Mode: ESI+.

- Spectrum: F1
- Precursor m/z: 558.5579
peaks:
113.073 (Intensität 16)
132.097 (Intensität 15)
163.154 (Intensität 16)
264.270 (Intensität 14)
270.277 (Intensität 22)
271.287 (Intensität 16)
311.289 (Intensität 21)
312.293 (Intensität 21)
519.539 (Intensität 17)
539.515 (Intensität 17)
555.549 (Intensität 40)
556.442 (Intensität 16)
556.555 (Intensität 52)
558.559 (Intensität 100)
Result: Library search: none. No formula scored well. By mass alone: 163.154 C6H19N4O+. Elutes at 11.2 min.

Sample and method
Organism: Homo sapiens
Instrument: maXis
Dose: pH 7
Treatment: culture in medium at set pH
Clinical group: cystic fibrosis
Material: cystic fibrosis sputum
Data set: WinCF pH Experiment Dec 2015
Keywords: Cystic Fibrosis
MassIVE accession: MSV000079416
